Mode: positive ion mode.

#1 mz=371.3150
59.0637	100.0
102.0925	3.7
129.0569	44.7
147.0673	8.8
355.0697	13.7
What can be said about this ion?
Tentative composition C22H43O4+. This ion alone may not settle the call. RT = 3.6 min

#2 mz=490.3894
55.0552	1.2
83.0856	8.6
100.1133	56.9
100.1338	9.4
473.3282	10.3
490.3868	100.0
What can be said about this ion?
Tentative composition C30H52NO4+. A better scan would help confirm this. Estimated probability 0.81. RT = 4.0 min.
Peaks:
- 490.3868 precursor
- 100.1133 C6H14N+
- 83.0856 C6H11+

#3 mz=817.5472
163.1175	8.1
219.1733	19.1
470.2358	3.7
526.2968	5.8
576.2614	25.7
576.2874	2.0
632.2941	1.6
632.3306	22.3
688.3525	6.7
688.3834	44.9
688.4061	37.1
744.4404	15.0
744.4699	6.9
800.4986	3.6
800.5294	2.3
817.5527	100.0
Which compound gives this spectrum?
Tentative composition C48H73N4O7+. Class: Benzene and substituted derivatives. A better scan would help confirm this. Estimated probability 0.72. RT = 5.0 min.
Peaks:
- 817.5527 precursor
- 800.5294 C48H70N3O7+ (loss of NH3)
- 632.3306 C36H46N3O7+ (loss of C12H27N)
- 470.2358 C30H32NO4+
- 163.1175 C5H15N4O2+

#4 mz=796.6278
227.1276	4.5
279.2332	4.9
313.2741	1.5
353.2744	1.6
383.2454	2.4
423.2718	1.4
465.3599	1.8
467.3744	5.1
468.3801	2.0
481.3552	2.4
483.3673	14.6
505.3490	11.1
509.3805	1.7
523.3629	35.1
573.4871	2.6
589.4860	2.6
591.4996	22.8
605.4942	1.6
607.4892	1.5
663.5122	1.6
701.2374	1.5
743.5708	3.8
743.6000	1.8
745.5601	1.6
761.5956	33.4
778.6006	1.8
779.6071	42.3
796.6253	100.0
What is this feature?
Losses from the precursor: NH3 to 779.6071, H2O + NH3 to 761.5956. RT = 5.8 min

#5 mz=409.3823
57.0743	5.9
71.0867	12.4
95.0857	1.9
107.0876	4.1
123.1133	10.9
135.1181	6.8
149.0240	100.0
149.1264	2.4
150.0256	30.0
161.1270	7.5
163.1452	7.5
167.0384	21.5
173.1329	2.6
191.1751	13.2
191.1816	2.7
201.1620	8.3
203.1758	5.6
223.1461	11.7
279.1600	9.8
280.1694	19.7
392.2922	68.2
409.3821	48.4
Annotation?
Tentative composition C30H49+. Possibly formed in the source. RT = 6.3 min

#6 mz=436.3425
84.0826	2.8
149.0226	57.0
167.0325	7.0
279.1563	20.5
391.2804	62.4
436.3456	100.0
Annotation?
Composition C26H46NO4+; not identified further. A better scan would help confirm this. RT = 6.3 min

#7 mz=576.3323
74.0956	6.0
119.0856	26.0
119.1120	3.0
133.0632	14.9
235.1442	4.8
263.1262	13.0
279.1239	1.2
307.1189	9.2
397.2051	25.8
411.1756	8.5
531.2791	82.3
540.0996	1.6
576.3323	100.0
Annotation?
Losses from the precursor: C2H7N to 531.2791. Low-mass fragments fit 74.0956 C4H12N+. RT = 2.4 min

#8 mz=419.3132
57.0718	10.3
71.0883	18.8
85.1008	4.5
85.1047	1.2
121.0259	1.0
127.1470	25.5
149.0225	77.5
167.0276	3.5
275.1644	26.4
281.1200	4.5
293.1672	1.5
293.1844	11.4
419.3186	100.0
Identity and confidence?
Likely Diisononyl phthalate, CC(C)CCCCCCOC(=O)c1ccccc1C(=O)OCCCCCCC(C)C or a close isomer (C26H42O4, [M+H]+). Class: Benzene and substituted derivatives. Estimated probability 0.75. RT = 4.6 min.
Chance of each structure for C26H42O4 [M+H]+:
- Diisononyl phthalate, CC(C)CCCCCCOC(=O)c1ccccc1C(=O)OCCCCCCC(C)C, p=0.75
- Bis(3,5,5-trimethylhexyl) phthalate, CC(CCOC(=O)c1ccccc1C(=O)OCCC(C)CC(C)(C)C)CC(C)(C)C, p=0.08
- other, p=0.17
Peaks:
- 419.3186 precursor
- 275.1644 C17H23O3+ (loss of C9H20O)
- 149.0225 C8H5O3+
- 127.1470 C9H19+
- 85.1008 C6H13+

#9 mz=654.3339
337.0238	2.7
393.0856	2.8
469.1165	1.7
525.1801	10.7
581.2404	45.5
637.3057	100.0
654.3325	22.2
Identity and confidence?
Tentatively CC(C)(C)c1ccc(OP2(=O)OCC3(CO2)COP(=O)(Oc2ccc(C(C)(C)C)cc2C(C)(C)C)OC3)c(C(C)(C)C)c1 (C33H50O8P2, [M+NH4]+). A better scan would help confirm this. Estimated probability 0.52. RT = 2.7 min.
Chance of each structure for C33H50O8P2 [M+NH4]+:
- CC(C)(C)c1ccc(OP2(=O)OCC3(CO2)COP(=O)(Oc2ccc(C(C)(C)C)cc2C(C)(C)C)OC3)c(C(C)(C)C)c1, p=0.52
- other, p=0.48
Peaks:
- 654.3325 precursor
- 637.3057 C33H51O8P2+ (loss of NH3)
- 581.2404 C29H43O8P2+ (loss of C4H11N)
- 525.1801 C25H35O8P2+ (loss of C8H19N)

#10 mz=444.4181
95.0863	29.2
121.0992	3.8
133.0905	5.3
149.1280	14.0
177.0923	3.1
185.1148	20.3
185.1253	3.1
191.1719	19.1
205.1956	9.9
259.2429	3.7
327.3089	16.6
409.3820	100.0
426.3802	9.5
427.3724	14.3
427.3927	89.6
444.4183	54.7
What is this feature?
Tentative composition C30H54NO+. Estimated probability 0.74. RT = 6.3 min.
Peaks:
- 444.4183 precursor
- 427.3927 C30H51O+ (loss of NH3)
- 409.3820 C30H49+ (loss of H2O + NH3)
- 205.1956 C15H25+
- 95.0863 C7H11+

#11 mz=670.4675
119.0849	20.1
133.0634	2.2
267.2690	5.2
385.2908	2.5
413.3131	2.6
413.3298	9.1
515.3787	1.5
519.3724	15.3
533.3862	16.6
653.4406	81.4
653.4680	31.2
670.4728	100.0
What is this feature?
Tentative composition C40H64NO7+. A better scan would help confirm this. Estimated probability 0.80. RT = 5.3 min.
Peaks:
- 670.4728 precursor
- 653.4406 C40H61O7+ (loss of NH3)
- 533.3862 C32H53O6+ (loss of C8H11NO)
- 519.3724 C31H51O6+ (loss of C9H13NO)
- 267.2690 C18H35O+
- 119.0849 C9H11+

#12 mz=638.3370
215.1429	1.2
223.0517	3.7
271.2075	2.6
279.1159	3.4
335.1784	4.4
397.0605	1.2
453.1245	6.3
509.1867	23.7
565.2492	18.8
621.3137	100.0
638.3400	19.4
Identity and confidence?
Tentative composition C33H54NO7P2+. Estimated probability 0.59. RT = 4.8 min.
Chance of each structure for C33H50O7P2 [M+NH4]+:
- CC(C)(C)c1ccc(OP2OCC3(CO2)COP(=O)(Oc2ccc(C(C)(C)C)cc2C(C)(C)C)OC3)c(C(C)(C)C)c1, p=0.38
- other, p=0.62
Peaks:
- 638.3400 precursor
- 621.3137 C33H51O7P2+ (loss of NH3)
- 565.2492 C29H43O7P2+ (loss of C4H11N)
- 509.1867 C25H35O7P2+ (loss of C8H19N)
- 453.1245 C21H27O7P2+ (loss of C12H27N)

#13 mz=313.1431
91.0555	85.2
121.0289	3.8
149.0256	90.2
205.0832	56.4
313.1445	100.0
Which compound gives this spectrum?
Composition C19H21O4+; not identified further. A better scan would help confirm this. RT = 5.0 min

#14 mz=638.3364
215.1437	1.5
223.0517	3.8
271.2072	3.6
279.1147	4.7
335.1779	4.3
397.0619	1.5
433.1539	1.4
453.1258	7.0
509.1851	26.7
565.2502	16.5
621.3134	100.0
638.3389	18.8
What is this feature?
Tentative composition C33H54NO7P2+. Estimated probability 0.59. RT = 5.1 min.
Chance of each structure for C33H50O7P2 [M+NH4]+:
- CC(C)(C)c1ccc(OP2OCC3(CO2)COP(=O)(Oc2ccc(C(C)(C)C)cc2C(C)(C)C)OC3)c(C(C)(C)C)c1, p=0.38
- other, p=0.62
Peaks:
- 638.3389 precursor
- 621.3134 C33H51O7P2+ (loss of NH3)
- 565.2502 C29H43O7P2+ (loss of C4H11N)
- 509.1851 C25H35O7P2+ (loss of C8H19N)
- 453.1258 C21H27O7P2+ (loss of C12H27N)

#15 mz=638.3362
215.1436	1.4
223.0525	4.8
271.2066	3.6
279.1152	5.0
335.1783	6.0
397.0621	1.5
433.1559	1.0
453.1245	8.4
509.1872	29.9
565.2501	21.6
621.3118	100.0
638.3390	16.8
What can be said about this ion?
Tentative composition C33H54NO7P2+. Estimated probability 0.59. RT = 4.7 min.
Chance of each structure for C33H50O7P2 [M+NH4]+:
- CC(C)(C)c1ccc(OP2OCC3(CO2)COP(=O)(Oc2ccc(C(C)(C)C)cc2C(C)(C)C)OC3)c(C(C)(C)C)c1, p=0.38
- other, p=0.62
Peaks:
- 638.3390 precursor
- 621.3118 C33H51O7P2+ (loss of NH3)
- 565.2501 C29H43O7P2+ (loss of C4H11N)
- 509.1872 C25H35O7P2+ (loss of C8H19N)
- 453.1245 C21H27O7P2+ (loss of C12H27N)

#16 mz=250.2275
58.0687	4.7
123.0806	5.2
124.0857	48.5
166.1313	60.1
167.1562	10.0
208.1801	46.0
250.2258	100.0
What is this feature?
C15H28N3+; most likely C15H27N3 as [M+H]+. No structure assigned. Estimated probability 0.87. RT = 4.9 min.
Peaks:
- 250.2258 precursor
- 208.1801 C12H22N3+ (loss of C3H6)
- 167.1562 C10H19N2+ (loss of C5H9N)
- 124.0857 C6H10N3+ (loss of C9H18)

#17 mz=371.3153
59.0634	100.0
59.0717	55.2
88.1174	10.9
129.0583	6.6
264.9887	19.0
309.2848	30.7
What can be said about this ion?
Tentative composition C22H43O4+. This ion alone may not settle the call. RT = 3.3 min

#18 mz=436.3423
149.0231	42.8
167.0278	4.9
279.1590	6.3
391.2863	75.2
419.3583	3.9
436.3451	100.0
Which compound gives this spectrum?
C26H46NO4+; most likely C26H42O4 as [M+NH4]+. No structure assigned. Class: Benzene and substituted derivatives. A better scan would help confirm this. Estimated probability 0.88. RT = 5.2 min.
Peaks:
- 436.3451 precursor
- 391.2863 C24H39O4+ (loss of C2H7N)
- 279.1590 C16H23O4+ (loss of C10H23N)
- 149.0231 C8H5O3+

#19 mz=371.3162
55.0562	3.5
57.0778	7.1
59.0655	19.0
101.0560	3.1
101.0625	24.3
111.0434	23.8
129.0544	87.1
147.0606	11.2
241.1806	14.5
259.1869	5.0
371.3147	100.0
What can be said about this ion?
Tentatively Di(2-ethylhexyl) adipate, CCCCC(CC)COC(=O)CCCCC(=O)OCC(CC)CCCC (C22H42O4, [M+H]+). Class: Fatty Acyls. Estimated probability 0.65. RT = 4.1 min.
Chance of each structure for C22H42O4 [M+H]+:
- Di(2-ethylhexyl) adipate, CCCCC(CC)COC(=O)CCCCC(=O)OCC(CC)CCCC, p=0.65
- Dioctyl adipate, CCCCCCCCOC(=O)CCCCC(=O)OCCCCCCCC, p=0.10
- other, p=0.25
Peaks:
- 371.3147 precursor
- 241.1806 C14H25O3+ (loss of C8H18O)
- 129.0544 C6H9O3+
- 111.0434 C6H7O2+

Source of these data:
Sample origin: Homo sapiens
Material: white adipose tissue
Method: positive ion mode
Treatment: vehicle control (untreated)
Project: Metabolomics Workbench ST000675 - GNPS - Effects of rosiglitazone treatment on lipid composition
